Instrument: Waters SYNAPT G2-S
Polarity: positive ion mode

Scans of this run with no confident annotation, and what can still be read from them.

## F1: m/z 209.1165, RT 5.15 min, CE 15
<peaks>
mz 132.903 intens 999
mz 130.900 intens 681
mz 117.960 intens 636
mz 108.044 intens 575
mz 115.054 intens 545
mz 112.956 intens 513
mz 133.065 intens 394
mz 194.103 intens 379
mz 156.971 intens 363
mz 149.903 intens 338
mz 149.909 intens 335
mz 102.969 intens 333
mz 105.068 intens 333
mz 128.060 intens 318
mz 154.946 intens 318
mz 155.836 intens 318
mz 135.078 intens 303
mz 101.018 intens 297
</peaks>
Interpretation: Best ion formula, uncertain: C12H17O3+. This scan alone may not settle the call. Some main peaks are unassigned, so the spectrum may be mixed. The spectrum may be mixed.

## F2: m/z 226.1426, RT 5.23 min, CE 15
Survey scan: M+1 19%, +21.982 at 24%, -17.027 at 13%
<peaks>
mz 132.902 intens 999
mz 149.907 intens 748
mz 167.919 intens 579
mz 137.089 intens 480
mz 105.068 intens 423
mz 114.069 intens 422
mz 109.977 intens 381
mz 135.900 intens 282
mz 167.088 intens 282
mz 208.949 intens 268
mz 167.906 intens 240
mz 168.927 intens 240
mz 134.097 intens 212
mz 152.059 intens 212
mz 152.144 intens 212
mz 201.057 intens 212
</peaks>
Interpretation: Best ion formula, uncertain: C12H20NO3+. This scan alone may not settle the call. Some main peaks are unassigned, so the spectrum may be mixed.

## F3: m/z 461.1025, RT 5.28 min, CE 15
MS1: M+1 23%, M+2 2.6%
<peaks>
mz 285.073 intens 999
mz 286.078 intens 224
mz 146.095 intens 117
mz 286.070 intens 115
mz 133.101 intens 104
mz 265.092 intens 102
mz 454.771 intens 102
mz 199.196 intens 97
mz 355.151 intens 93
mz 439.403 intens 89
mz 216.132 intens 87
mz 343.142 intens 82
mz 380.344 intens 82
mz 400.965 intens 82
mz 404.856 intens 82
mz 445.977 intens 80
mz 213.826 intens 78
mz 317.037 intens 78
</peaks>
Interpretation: Losses from the precursor: C6H8O6 to 285.073. Fragments with one fitting formula: 133.101 C10H13+. No confident formula. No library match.

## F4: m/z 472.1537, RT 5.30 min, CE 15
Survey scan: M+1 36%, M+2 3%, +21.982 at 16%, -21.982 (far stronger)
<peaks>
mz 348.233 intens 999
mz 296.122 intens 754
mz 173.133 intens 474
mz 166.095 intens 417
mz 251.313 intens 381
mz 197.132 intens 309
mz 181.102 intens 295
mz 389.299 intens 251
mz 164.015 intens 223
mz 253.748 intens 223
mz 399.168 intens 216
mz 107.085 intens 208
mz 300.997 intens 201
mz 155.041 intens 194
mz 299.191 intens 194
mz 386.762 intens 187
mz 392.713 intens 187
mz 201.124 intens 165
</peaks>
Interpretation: Losses from the precursor: C6H8O6 to 296.122. Fragments with one fitting formula: 173.133 C13H17+. No confident formula. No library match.

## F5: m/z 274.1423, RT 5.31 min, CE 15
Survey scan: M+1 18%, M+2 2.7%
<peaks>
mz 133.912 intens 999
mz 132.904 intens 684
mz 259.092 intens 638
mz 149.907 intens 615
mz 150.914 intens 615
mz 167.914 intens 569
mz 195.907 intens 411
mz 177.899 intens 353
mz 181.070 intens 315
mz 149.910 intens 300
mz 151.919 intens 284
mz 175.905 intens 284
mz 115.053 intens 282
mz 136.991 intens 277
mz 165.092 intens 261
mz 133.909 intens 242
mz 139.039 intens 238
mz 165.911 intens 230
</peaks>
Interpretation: Best ion formula, uncertain: C16H20NO3+. May be an in-source fragment. Some main peaks are unassigned, so the spectrum may be mixed.

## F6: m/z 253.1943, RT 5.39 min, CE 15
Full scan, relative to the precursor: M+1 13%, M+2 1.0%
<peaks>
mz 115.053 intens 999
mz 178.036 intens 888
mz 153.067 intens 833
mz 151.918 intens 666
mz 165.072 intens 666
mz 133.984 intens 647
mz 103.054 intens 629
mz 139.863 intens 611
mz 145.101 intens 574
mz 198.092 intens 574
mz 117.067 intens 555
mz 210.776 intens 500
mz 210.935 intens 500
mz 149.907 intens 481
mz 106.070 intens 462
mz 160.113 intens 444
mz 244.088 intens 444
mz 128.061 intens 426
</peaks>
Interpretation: Best ion formula, uncertain: C19H25+. May be an in-source fragment. Some main peaks are unassigned, so the spectrum may be mixed.

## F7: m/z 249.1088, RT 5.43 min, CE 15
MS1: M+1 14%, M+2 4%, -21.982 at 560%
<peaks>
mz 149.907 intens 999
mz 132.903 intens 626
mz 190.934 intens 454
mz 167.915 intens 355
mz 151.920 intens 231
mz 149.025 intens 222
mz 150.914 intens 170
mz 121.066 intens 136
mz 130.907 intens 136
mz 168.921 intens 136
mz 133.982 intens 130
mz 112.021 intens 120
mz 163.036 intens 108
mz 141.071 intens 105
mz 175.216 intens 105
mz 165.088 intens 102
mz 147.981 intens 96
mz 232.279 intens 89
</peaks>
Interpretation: Fragments with one fitting formula: 141.071 C11H9+, 121.066 C8H9O+. No confident formula. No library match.

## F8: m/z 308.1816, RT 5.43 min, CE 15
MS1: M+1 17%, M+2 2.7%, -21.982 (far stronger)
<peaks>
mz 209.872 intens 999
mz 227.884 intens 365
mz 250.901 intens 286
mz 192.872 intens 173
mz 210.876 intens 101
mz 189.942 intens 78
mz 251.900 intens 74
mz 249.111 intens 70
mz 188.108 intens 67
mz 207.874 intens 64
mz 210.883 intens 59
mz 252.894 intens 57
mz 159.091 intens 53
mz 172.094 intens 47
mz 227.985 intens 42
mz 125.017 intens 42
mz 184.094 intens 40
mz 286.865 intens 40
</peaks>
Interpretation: Best ion formula, uncertain: C15H27NNaO4+. This ion alone may not settle the call. Some main peaks are unassigned, so the spectrum may be mixed.
